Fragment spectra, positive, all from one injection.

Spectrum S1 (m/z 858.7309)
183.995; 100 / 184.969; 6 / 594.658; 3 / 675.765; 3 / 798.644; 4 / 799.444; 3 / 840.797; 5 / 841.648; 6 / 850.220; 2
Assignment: Tentative composition C50H101NO7P+. This ion alone may not settle the call. Retention time: 86.4 min.

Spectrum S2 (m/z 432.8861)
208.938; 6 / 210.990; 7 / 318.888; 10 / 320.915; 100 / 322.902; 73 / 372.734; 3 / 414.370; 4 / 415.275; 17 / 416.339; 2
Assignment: Likely inorganic or metal-containing ion. A better scan would help confirm this. Estimated probability 0.78. Retention time: 85.1 min.

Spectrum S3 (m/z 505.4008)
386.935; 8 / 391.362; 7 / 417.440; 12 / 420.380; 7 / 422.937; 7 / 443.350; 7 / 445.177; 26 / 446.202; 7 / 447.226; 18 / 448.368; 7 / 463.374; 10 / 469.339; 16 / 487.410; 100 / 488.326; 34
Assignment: Tentative composition C30H53N2O4+. A better scan would help confirm this. Retention time: 86.7 min.

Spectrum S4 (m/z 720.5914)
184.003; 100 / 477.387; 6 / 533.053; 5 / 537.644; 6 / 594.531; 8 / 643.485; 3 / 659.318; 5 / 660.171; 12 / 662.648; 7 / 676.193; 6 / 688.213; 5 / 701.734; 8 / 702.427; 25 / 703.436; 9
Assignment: Tentative composition C40H83NO7P+. Retention time: 84.9 min.

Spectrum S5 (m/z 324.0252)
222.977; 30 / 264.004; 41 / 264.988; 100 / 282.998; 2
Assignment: Precursor loses C2H4O2 to 264.004. Candidate ion formulas, none certain: C8H16KNO8P+ 0.10. Retention time: 85.4 min.

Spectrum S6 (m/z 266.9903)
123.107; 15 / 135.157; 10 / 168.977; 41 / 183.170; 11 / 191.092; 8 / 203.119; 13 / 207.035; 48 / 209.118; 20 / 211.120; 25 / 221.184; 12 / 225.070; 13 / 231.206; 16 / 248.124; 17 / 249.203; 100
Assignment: Likely inorganic or metal-containing ion. A better scan would help confirm this. Estimated probability 0.78. Retention time: 86.8 min.

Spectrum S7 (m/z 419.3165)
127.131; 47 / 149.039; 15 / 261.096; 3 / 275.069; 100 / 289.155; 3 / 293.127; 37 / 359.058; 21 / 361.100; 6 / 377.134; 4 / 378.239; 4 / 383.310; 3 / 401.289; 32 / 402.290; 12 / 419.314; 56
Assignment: Tentative composition C26H43O4+. A better scan would help confirm this. Some main peaks are unassigned, so the spectrum may be mixed. Retention time: 86.3 min.

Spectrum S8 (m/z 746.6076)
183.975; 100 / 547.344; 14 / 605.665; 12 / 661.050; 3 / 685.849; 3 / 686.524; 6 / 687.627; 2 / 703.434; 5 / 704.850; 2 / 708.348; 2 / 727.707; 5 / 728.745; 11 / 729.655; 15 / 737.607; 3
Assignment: Tentative composition C42H85NO7P+. A better scan would help confirm this. Some main peaks are unassigned, so the spectrum may be mixed. Retention time: 85.8 min.

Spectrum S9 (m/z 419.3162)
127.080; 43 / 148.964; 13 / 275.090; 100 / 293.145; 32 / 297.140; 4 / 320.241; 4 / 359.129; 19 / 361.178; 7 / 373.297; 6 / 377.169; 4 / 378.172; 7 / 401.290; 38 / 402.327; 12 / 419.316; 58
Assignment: Tentative composition C26H43O4+. A better scan would help confirm this. Some main peaks are unassigned, so the spectrum may be mixed. Retention time: 85.2 min.

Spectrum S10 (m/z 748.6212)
184.017; 100 [C7H7NO3P+] / 185.017; 9 / 364.252; 6 / 434.886; 3 / 662.975; 4 / 688.341; 9 / 689.225; 3 / 690.554; 3 / 718.617; 4 / 729.448; 4 / 730.557; 14 / 731.483; 9 / 739.025; 2 / 739.882; 3
Assignment: Tentative composition C42H87NO7P+. Estimated probability 0.53. Retention time: 86.6 min.

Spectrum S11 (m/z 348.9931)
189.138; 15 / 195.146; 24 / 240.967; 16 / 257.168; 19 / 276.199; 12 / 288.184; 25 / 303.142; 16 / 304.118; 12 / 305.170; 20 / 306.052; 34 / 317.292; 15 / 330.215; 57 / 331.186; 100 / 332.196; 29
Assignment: Likely inorganic or metal-containing ion. A better scan would help confirm this. Estimated probability 0.78. Retention time: 85.7 min.

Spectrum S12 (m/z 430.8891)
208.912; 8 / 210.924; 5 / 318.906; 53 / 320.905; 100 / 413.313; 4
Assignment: Likely inorganic or metal-containing ion. Estimated probability 0.80. Retention time: 86.4 min.

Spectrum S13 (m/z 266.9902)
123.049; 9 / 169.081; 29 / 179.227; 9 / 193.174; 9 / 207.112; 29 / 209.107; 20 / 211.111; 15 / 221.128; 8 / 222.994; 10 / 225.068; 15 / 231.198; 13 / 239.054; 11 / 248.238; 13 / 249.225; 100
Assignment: Likely inorganic or metal-containing ion. A better scan would help confirm this. Estimated probability 0.78. Retention time: 85.7 min.

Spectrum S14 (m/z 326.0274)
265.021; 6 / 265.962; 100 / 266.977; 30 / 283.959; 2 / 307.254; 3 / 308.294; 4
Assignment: Likely inorganic or metal-containing ion. Estimated probability 0.80. Retention time: 86.6 min.

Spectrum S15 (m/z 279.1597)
95.086; 35 [C7H11+ loss of C9H12O4] / 109.102; 23 [C8H13+ loss of C8H10O4] / 121.102; 24 [C9H13+ loss of C7H10O4] / 123.081; 19 [C8H11O+ loss of C8H12O3] / 135.116; 17 [C10H15+ loss of C6H8O4] / 149.023; 100 [C8H5O3+ loss of C8H18O] / 205.972; 27 / 207.972; 15 / 218.908; 17 / 219.040; 37 / 221.007; 16 / 222.977; 17 / 223.979; 17 / 261.219; 21
Assignment: Likely formula C16H22O4 ([M+H]+, ion C16H23O4+). Class: Benzene and substituted derivatives. Estimated probability 0.77. Retention time: 86.0 min.
Structure candidates for C16H22O4 [M+H]+, most likely first: Dibutyl phthalate, CCCCOC(=O)c1ccccc1C(=O)OCCCC: 0.10; Octyl hydrogen phthalate, CCCCCCCCOC(=O)c1ccccc1C(=O)O: 0.03; none of these: 0.87

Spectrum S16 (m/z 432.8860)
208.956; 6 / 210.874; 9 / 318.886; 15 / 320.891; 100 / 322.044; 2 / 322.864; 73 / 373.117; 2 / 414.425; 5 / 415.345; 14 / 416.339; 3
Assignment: Likely inorganic or metal-containing ion. A better scan would help confirm this. Estimated probability 0.78. Retention time: 86.2 min.

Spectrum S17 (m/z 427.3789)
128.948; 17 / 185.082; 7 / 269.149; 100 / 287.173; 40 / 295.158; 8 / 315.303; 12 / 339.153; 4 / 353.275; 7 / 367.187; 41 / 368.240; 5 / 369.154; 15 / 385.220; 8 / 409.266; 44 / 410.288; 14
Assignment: The ion is C26H51O4+. A better scan would help confirm this. Some main peaks are unassigned, so the spectrum may be mixed. Retention time: 86.0 min.

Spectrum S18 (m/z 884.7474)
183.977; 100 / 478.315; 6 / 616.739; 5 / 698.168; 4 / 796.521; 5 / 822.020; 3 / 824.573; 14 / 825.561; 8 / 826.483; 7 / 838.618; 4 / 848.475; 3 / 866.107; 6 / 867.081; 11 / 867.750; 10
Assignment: Tentative composition C52H103NO7P+. A better scan would help confirm this. Estimated probability 0.71. Retention time: 85.8 min.

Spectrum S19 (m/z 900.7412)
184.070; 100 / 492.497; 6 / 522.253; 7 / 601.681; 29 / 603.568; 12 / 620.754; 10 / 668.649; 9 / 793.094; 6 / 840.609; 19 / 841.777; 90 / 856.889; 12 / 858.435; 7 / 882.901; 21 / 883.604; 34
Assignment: Tentative composition C52H103NO8P+. Retention time: 86.5 min.

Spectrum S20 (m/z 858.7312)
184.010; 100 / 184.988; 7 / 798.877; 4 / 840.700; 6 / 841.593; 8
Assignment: Tentative composition C50H101NO7P+. This ion alone may not settle the call. Some main peaks are unassigned, so the spectrum may be mixed. Retention time: 85.3 min.

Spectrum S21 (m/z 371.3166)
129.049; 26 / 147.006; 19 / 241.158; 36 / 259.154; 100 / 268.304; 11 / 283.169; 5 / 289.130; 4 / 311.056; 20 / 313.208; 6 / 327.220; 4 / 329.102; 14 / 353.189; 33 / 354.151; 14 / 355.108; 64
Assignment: The ion is C22H43O4+. A better scan would help confirm this. Some main peaks are unassigned, so the spectrum may be mixed. Retention time: 85.0 min.

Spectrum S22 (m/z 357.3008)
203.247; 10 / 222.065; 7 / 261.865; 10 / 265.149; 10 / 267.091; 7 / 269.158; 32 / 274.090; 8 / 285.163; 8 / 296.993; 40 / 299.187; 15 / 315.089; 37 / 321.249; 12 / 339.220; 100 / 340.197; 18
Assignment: Tentative composition C21H41O4+. A better scan would help confirm this. Retention time: 85.8 min.

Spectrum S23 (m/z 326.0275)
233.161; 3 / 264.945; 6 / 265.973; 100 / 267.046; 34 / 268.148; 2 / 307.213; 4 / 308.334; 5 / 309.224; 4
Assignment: Likely inorganic or metal-containing ion. A better scan would help confirm this. Estimated probability 0.78. Retention time: 85.6 min.

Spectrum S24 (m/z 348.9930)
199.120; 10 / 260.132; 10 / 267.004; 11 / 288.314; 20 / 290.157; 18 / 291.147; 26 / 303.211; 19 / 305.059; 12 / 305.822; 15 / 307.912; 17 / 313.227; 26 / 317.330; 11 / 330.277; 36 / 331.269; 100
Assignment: Likely inorganic or metal-containing ion. A better scan would help confirm this. Estimated probability 0.78. Retention time: 86.7 min.

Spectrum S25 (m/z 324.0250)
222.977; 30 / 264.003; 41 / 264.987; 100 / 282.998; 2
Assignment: Precursor loses C2H4O2 to 264.003. Candidate ion formulas, none certain: C8H16KNO8P+ 0.33. Retention time: 86.5 min.

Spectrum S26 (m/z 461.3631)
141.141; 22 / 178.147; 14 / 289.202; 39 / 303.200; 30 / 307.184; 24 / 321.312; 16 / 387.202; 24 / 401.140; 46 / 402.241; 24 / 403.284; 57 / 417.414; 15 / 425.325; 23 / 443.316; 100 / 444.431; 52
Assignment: Tentative composition C29H49O4+. Retention time: 86.7 min.

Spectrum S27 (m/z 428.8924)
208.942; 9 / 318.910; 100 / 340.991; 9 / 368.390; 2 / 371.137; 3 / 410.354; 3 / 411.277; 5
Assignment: The ion is C9H16Cl6O4P+. A better scan would help confirm this. Some main peaks are unassigned, so the spectrum may be mixed. Retention time: 85.0 min.

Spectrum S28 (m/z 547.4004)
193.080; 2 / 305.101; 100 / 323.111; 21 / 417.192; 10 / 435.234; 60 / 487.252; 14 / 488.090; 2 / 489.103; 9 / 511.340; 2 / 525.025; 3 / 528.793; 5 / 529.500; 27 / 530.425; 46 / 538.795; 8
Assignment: The ion is C33H55O6+. A better scan would help confirm this. Some main peaks are unassigned, so the spectrum may be mixed. Retention time: 85.5 min.

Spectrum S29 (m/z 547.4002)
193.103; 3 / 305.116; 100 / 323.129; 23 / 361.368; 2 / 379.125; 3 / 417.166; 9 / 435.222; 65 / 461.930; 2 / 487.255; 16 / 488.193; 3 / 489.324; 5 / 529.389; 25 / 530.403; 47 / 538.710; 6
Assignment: The ion is C33H55O6+. A better scan would help confirm this. Some main peaks are unassigned, so the spectrum may be mixed. Retention time: 86.6 min.

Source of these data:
Organism or sample type: Homo sapiens
MS platform: LTQ Orbitrap Velos
Sample: time: 7 h; material: cultured lung cells, lipid extract; strain: Calu-3; method: lipidomics LC-MS/MS, positive mode, C18 column, LTQ Orbitrap Velos; treatment: mock infection; extract: MPLEx chloroform/methanol, organic phase (lipids)
Data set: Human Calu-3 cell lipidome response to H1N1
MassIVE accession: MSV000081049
